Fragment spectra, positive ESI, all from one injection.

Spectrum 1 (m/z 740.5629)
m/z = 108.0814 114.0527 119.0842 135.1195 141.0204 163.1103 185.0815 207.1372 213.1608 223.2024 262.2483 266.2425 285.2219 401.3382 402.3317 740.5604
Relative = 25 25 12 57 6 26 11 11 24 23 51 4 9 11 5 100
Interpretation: The ion is C40H79NNaO9+. This ion alone may not settle the call. tR 17.8 min.
Annotated peaks: m/z 740.5604 C40H79NNaO9+ (precursor); m/z 285.2219 C20H29O+; m/z 266.2425 C15H33NNaO+; m/z 262.2483 C16H33NNa+; m/z 223.2024 C13H28NaO+; m/z 207.1372 C13H19O2+; m/z 185.0815 C9H13O4+; m/z 163.1103 C11H15O+; m/z 119.0842 C9H11+; m/z 114.0527 C3H9NNaO2+; m/z 108.0814 C7H10N+

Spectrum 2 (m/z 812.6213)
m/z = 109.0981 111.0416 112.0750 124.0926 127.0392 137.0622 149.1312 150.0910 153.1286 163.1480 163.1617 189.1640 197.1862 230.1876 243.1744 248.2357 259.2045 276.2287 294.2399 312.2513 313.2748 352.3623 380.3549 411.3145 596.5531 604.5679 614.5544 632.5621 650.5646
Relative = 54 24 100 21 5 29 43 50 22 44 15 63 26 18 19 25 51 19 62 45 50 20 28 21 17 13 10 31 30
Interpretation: Losses from the precursor: C6H10O5 to 650.5646. Small ions: 163.1480 C12H19+. No formula scored well. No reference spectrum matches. tR 18.4 min.

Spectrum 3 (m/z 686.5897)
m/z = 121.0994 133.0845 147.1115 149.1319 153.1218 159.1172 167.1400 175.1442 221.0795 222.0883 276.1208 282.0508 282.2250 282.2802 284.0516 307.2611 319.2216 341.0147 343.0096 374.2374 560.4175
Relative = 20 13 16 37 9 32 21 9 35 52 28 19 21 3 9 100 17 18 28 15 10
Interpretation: Small ions: 159.1172 C12H15+, 149.1319 C11H17+, 147.1115 C6H15N2O2+. No formula scored well. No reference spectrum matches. tR 19.8 min.

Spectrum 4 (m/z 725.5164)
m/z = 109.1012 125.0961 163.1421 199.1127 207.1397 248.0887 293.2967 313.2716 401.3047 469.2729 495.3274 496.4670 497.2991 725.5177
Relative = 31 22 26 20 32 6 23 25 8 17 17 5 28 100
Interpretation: Small ions: 163.1421 C7H19N2O2+, 109.1012 C8H13+. No formula scored well. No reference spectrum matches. tR 19.3 min.

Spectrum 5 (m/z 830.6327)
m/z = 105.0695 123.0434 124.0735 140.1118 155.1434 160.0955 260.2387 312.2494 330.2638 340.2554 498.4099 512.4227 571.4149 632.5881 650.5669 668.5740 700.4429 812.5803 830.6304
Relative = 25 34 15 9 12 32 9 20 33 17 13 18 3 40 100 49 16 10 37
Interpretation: Losses from the precursor: C6H10O5 to 668.5740, C6H12O6 to 650.5669. Small ions: 155.1434 C10H19O+, 105.0695 C8H9+. No formula scored well. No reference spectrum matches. tR 18.7 min.

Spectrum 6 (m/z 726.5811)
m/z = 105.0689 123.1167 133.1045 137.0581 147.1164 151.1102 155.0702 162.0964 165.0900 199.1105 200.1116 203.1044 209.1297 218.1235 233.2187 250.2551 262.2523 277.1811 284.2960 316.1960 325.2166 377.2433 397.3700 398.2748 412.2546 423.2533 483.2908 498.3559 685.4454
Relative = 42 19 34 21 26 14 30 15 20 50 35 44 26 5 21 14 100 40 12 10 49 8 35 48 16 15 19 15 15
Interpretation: Small ions: 147.1164 C11H15+, 123.1167 C9H15+. No formula scored well. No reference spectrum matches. tR 18.8 min.

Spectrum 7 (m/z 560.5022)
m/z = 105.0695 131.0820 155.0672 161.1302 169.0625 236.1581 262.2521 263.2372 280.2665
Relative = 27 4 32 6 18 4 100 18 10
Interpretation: Likely the lipid Cer 36:4;O2 (C36H65NO3, [M+H]+). tR 17.8 min.
Annotated peaks: m/z 263.2372 C18H31O+; m/z 262.2521 C18H32N+; m/z 105.0695 C8H9+

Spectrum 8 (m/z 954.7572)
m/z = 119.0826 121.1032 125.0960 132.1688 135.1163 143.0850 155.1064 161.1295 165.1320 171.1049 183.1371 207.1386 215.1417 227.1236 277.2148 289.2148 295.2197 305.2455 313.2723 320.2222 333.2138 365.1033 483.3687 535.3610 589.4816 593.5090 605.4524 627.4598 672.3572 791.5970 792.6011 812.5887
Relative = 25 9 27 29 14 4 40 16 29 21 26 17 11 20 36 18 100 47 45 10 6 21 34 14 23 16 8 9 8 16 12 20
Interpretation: Tentative composition C62H100NO6+. tR 19.2 min.
Annotated peaks: m/z 627.4598 C39H63O6+; m/z 605.4524 C40H61O4+; m/z 589.4816 C37H65O5+; m/z 320.2222 C19H30NO3+; m/z 313.2723 C19H37O3+; m/z 305.2455 C20H33O2+; m/z 289.2148 C19H29O2+; m/z 277.2148 C18H29O2+; m/z 215.1417 C15H19O+; m/z 207.1386 C13H19O2+; m/z 183.1371 C11H19O2+; m/z 155.1064 C9H15O2+; m/z 143.0850 C11H11+; m/z 135.1163 C10H15+; m/z 125.0960 C8H13O+

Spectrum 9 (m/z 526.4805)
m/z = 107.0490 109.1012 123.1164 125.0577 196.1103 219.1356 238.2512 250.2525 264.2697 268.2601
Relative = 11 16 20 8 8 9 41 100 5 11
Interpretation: Tentative composition C32H64NO4+. tR 17.6 min.
Annotated peaks: m/z 268.2601 C17H34NO+; m/z 264.2697 C18H34N+; m/z 250.2525 C17H32N+; m/z 238.2512 C16H32N+; m/z 219.1356 C14H19O2+; m/z 123.1164 C9H15+; m/z 109.1012 C8H13+; m/z 107.0490 C7H7O+

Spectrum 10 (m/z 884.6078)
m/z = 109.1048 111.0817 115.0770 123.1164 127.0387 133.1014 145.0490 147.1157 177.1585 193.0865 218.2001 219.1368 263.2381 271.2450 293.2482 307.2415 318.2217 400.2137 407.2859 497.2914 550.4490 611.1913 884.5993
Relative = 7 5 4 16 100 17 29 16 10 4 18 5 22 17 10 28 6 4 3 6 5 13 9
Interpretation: Small ions: 123.1164 C9H15+. No formula scored well. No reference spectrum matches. tR 17.7 min.

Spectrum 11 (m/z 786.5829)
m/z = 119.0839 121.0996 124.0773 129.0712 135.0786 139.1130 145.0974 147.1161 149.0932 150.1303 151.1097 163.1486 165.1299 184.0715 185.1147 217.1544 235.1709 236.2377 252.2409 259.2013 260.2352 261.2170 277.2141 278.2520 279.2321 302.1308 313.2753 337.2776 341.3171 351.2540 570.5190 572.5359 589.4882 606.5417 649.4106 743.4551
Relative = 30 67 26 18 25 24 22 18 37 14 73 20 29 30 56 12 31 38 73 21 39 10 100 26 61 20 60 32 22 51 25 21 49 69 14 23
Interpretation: Small ions: 163.1486 C12H19+, 147.1161 C11H15+. No formula scored well. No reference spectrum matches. tR 17.2 min.

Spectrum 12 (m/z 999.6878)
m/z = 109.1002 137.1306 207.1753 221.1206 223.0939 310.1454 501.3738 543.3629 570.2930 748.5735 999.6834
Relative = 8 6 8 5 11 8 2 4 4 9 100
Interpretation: A weak lead: PI 46:4, C55H99O13P, [M+H]+. tR 18.5 min.
Annotated peaks: m/z 999.6834 C55H100O13P+ (precursor); m/z 223.0939 C12H15O4+; m/z 207.1753 C14H23O+; m/z 137.1306 C10H17+; m/z 109.1002 C8H13+

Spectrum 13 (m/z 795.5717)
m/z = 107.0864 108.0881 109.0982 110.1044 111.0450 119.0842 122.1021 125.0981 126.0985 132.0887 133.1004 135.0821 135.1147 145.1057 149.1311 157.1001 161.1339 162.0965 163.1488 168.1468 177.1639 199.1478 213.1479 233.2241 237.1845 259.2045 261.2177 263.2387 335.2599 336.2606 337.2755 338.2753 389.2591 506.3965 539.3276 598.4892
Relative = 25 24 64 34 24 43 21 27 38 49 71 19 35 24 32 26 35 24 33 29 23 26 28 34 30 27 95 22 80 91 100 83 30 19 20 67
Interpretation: Small ions: 163.1488 C12H19+, 111.0450 C6H7O2+, 107.0864 C8H11+. No formula scored well. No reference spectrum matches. tR 17.6 min.

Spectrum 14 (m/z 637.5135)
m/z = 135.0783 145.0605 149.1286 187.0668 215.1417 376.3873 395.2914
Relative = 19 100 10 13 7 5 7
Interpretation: Tentative composition C37H69N2O6+. This ion alone may not settle the call. tR 18.9 min.
Annotated peaks: m/z 395.2914 C22H39N2O4+; m/z 215.1417 C15H19O+; m/z 149.1286 C6H17N2O2+; m/z 145.0605 C5H9N2O3+

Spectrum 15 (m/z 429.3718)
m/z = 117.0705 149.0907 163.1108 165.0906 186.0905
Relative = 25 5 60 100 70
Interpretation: Tentative composition C29H49O2+. A better scan would help confirm this. tR 18.3 min.
Annotated peaks: m/z 165.0906 C10H13O2+; m/z 163.1108 C11H15O+; m/z 117.0705 C9H9+

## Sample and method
Organism: Oldenlandia diffusa
Mass spectrometer: 6545 Q-TOF LC/MS
Preparation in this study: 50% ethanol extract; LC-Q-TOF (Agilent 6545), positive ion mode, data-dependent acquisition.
Sample metadata: material: herbal medicine (traditional Chinese medicine) extract; extract: 50% ethanol
Study: TCM BHSSC 50% EtOH extract Positive ion data
